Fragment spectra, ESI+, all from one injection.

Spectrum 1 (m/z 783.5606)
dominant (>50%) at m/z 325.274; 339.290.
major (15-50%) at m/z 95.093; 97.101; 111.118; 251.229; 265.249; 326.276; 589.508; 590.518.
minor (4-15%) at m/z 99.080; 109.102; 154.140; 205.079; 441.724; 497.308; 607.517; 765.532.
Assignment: Fragments with one fitting formula: 111.118 C8H15+, 97.101 C7H13+. No confident formula. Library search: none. RT 10.5 min.

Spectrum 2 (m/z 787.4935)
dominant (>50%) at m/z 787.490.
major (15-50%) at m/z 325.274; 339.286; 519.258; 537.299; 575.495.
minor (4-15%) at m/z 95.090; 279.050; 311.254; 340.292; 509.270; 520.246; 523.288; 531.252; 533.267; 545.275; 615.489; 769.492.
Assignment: No confident formula. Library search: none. RT 10.6 min.

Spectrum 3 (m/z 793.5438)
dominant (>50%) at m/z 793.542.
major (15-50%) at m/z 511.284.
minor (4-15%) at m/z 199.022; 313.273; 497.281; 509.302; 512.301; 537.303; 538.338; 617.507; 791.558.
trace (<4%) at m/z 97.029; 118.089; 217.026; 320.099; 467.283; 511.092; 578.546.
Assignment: Best ion formula, uncertain: C43H78NaO11+. Confidence 0.82. RT 11.0 min.
Assigned peaks: 97.029 = C5H5O2+; 313.273 = C19H37O3+; 467.283 = C22H43O10+; 497.281 = C26H41O9+; 509.302 = C24H45O11+; 511.284 = C25H44NaO9+; 537.303 = C27H46NaO9+; 617.507 = C37H70NaO5+; 793.542 = C43H78NaO11+ (precursor)

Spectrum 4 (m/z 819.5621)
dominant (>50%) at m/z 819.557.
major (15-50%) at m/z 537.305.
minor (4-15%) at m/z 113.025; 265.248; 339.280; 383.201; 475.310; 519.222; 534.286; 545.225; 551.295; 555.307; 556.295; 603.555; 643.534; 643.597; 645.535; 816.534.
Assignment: Losses from the precursor: C6H8O6 to 643.534. Fragments with one fitting formula: 113.025 C5H5O3+. No confident formula. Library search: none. RT 11.1 min.

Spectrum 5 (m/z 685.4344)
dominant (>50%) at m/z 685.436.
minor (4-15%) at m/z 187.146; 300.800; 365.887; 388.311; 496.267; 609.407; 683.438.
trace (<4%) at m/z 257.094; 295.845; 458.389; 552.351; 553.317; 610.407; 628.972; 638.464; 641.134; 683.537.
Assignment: Ion C42H63NaO4P+, likely [M+Na]+ of C42H63O4P; structure open. Another ion of the same compound would help confirm this. Confidence 0.78. RT 11.4 min.

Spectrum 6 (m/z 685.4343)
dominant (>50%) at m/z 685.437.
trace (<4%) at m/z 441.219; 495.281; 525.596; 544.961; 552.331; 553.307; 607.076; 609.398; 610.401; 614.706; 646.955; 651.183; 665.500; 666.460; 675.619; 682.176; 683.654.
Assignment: Ion formula C42H63NaO4P+; adduct and structure open. Another ion of the same compound would help confirm this. RT 11.5 min.

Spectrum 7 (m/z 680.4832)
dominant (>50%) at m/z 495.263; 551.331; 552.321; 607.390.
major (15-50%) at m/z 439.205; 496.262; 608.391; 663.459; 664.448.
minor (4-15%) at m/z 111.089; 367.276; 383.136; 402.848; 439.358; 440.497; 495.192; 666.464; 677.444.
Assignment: Best ion formula, uncertain: C42H67NO4P+. Confidence 0.63. RT 11.5 min.
Assigned peaks: 439.205 = C26H32O4P+; 495.263 = C30H40O4P+; 496.262 = C29H39NO4P+; 551.331 = C34H48O4P+; 552.321 = C33H47NO4P+; 607.390 = C38H56O4P+; 663.459 = C42H64O4P+; 664.448 = C41H63NO4P+; 666.464 = C41H65NO4P+

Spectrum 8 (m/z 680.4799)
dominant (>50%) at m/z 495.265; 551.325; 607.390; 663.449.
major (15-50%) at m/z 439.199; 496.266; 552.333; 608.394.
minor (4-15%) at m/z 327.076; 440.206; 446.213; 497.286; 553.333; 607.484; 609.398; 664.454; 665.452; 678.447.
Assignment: [M+NH4]+ of C42H63O4P, probably Tris(2,4-di-tert-butylphenyl)phosphate, CC(C)(C)c1ccc(OP(=O)(Oc2ccc(C(C)(C)C)cc2C(C)(C)C)Oc2ccc(C(C)(C)C)cc2C(C)(C)C)c(C(C)(C)C)c1. Class: Organic phosphoric acids and derivatives. Confidence 0.73. RT 11.5 min.
Candidates for C42H63O4P [M+NH4]+, with the chance of each: 73% Tris(2,4-di-tert-butylphenyl)phosphate, CC(C)(C)c1ccc(OP(=O)(Oc2ccc(C(C)(C)C)cc2C(C)(C)C)Oc2ccc(C(C)(C)C)cc2C(C)(C)C)c(C(C)(C)C)c1; 27% something else
Assigned peaks: 327.076 = C18H16O4P+; 439.199 = C26H32O4P+; 495.265 = C30H40O4P+; 497.286 = C30H42O4P+; 551.325 = C34H48O4P+; 607.390 = C38H56O4P+; 663.449 = C42H64O4P+

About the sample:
Source given for the study: environmental samples
MS platform: maXis
Preparation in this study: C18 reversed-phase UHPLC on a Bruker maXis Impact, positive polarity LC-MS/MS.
Material: bacterial isolate
Setting: cave
Data set: Cave Bacteria Metabolic Profiling
